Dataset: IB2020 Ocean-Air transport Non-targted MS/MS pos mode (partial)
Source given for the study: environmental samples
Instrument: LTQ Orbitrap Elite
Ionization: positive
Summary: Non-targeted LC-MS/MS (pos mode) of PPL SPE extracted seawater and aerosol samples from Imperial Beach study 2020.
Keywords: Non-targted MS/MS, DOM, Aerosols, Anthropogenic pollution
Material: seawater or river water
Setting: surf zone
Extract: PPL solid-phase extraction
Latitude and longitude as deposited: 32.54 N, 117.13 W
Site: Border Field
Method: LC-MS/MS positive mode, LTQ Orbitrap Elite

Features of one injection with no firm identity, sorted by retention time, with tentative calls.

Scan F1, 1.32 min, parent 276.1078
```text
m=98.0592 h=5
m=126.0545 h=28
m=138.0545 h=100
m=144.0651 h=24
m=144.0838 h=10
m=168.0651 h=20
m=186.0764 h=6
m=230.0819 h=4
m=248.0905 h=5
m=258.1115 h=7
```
Likely N-Acetylmuramic Acid, CC(=O)NC1C(O)OC(CO)C(O)C1OC(C)C(=O)O (C11H19NO8, [M+H-H2O]+). Confidence 0.75.
Fragment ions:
  98.0592 C5H8NO+
  126.0545 C6H8NO2+
  138.0545 C7H8NO2+
  144.0651 C6H10NO3+
  168.0651 C8H10NO3+
Ranked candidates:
  N-Acetylmuramic Acid, CC(=O)NC1C(O)OC(CO)C(O)C1OC(C)C(=O)O as [M+H-H2O]+ 0.75
  CC(O)=NC1C2OCC(O2)C(O)C1OC(C)C(=O)O as [M+H]+ 0.13
  other 0.12

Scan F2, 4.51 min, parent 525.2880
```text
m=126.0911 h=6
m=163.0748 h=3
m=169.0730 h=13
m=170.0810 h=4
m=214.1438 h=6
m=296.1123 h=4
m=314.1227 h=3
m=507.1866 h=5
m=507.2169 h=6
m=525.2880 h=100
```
Ion formula C22H46NaO12+; adduct and structure open. Another ion of the same compound would help confirm this.

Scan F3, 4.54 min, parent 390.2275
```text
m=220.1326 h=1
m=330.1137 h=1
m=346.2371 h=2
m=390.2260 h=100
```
Best ion formula, uncertain: C22H32NO5+. Confidence 0.85.
Fragment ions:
  220.1326 C13H18NO2+
  346.2371 C21H32NO3+
  390.2260 precursor

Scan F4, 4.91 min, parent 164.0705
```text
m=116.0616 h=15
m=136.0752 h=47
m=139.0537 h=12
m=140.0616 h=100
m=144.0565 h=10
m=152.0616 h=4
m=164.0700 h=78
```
Best ion formula, uncertain: C9H10NO2+.

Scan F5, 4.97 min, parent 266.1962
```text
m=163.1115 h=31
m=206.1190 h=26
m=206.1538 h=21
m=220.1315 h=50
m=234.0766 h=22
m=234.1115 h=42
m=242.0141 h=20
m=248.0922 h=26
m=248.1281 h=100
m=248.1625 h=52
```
Best ion formula, uncertain: C12H28NO5+. This spectrum alone may not be enough to confirm it.

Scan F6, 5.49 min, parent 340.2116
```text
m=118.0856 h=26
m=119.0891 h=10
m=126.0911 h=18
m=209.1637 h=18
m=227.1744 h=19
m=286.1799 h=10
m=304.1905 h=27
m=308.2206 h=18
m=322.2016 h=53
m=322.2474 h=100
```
Best ion formula, uncertain: C18H30NO5+.

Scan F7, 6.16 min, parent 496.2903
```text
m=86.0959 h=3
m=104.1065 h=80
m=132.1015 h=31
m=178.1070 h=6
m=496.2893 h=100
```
Tentative formulas, best first: C26H42NO8+, score 0.88. If C26H42NO8+: assigned ions: 178.1070 C7H16NO4+, 132.1015 C6H14NO2+, 104.1065 C5H14NO+, 86.0959 C5H12N+.

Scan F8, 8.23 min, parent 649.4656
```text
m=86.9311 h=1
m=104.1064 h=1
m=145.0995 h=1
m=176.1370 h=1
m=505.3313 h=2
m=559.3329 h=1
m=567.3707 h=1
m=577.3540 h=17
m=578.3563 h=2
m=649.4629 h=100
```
Best ion formula, uncertain: C36H66NaO8+. Another ion of the same compound would help confirm this.

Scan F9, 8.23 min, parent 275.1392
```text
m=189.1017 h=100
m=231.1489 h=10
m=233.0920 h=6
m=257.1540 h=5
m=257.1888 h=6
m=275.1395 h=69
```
Mass differences fit CO2 to 231.1489. Tentative formulas, best first: C15H19N2O3+, score 0.48.

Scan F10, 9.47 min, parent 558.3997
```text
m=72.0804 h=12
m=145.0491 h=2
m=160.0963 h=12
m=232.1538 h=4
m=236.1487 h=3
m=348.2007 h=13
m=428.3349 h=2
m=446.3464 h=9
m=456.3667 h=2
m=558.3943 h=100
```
Best ion formula, uncertain: C30H56NO8+. Another ion of the same compound would help confirm this. Confidence 0.66.
Fragment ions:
  72.0804 C4H10N+
  145.0491 C6H9O4+
  160.0963 C7H14NO3+
  232.1538 C11H22NO4+
  236.1487 C10H22NO5+
  348.2007 C16H30NO7+
  428.3349 C24H46NO5+
  446.3464 C24H48NO6+
  456.3667 C26H50NO5+
  558.3943 precursor

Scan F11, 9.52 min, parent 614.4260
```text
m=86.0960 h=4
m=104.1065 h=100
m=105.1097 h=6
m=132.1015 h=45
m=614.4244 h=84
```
Small ions: 132.1015 C6H14NO2+, 104.1065 C5H14NO+. Commonly read as 104.1065 (choline), though other structures fit. Tentative formulas, best first: C33H60NO9+, score 0.78.

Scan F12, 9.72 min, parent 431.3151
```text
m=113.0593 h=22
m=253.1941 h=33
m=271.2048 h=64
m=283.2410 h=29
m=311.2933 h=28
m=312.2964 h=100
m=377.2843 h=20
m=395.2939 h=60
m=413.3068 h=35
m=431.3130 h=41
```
C27H43O4+; most likely C27H42O4 as [M+H]+. No structure assigned. Confidence 0.84.
Fragment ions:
  113.0593 C6H9O2+
  253.1941 C19H25+
  271.2048 C19H27O+
  283.2410 C21H31+
  311.2933 C20H39O2+
  395.2939 C27H39O2+
  431.3130 precursor

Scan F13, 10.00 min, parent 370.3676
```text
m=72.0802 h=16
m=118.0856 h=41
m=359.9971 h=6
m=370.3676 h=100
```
Tentative formulas, best first: C23H48NO2+, score 0.71. Top candidate: [M+H]+ of C23H47NO2. If C23H48NO2+: fragments: 118.0856 C5H12NO2+, 72.0802 C4H10N+.

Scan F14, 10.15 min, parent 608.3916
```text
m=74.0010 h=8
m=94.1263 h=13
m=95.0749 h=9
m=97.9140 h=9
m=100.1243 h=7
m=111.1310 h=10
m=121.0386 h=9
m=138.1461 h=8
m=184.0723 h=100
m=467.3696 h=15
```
Best ion formula, uncertain: C30H59NO9P+. Likely class: Glycerophospholipids. Confidence 0.74.
Fragment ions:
  184.0723 C5H15NO4P+
  467.3696 C28H51O5+

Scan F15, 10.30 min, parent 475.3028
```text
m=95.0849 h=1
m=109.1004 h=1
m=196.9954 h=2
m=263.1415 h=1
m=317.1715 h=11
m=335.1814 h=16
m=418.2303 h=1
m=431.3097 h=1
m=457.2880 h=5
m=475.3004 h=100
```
Best ion formula, uncertain: C26H44NaO6+. Confidence 0.86.
Fragment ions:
  95.0849 C7H11+
  109.1004 C8H13+
  317.1715 C17H26NaO4+
  335.1814 C17H28NaO5+
  475.3004 precursor

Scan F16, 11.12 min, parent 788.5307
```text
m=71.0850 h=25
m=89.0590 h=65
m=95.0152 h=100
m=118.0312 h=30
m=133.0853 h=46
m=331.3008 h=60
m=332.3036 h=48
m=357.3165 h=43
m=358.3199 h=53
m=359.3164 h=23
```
Small ions: 133.0853 C6H13O3+, 89.0590 C4H9O2+, 71.0850 C5H11+. Commonly read as 133.0853 (polyethylene glycol unit), 89.0590 (polyethylene glycol unit), though other structures fit.

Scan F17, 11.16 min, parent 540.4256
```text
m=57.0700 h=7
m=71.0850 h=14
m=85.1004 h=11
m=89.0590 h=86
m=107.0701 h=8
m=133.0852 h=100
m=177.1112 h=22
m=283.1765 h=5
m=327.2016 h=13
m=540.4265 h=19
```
Best ion formula, uncertain: C31H58NO6+. Confidence 0.86.
Fragment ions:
  57.0700 C4H9+
  71.0850 C5H11+
  85.1004 C6H13+
  107.0701 C4H11O3+
  327.2016 C17H29NO5+•
  540.4265 precursor

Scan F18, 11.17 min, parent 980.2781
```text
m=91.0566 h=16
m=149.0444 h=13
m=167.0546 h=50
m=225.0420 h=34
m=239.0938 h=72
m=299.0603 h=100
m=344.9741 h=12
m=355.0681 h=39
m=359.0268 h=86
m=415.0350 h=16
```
Likely siloxane background ion. Confidence 0.95.

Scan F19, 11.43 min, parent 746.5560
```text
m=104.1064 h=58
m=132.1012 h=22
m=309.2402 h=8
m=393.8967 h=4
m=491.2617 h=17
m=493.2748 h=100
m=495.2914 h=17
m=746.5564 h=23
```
Ion formula C44H76NO8+; adduct and structure open. Confidence 0.98.
Fragment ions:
  104.1064 C5H14NO+
  132.1012 C6H14NO2+
  309.2402 C19H33O3+
  491.2617 C27H39O8+
  495.2914 C27H43O8+
  746.5564 precursor

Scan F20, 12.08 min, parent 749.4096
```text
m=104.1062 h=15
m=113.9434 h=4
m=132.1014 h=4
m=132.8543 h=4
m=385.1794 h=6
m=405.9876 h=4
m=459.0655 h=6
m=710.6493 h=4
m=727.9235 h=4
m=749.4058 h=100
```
Small ions: 132.1014 C6H14NO2+, 104.1062 C5H14NO+. Commonly read as 104.1062 (choline), though other structures fit.

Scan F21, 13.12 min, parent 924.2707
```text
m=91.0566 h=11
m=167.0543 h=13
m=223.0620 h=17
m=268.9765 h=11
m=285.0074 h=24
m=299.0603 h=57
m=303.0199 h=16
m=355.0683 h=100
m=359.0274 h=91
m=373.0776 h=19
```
Likely siloxane background ion. Confidence 0.95.
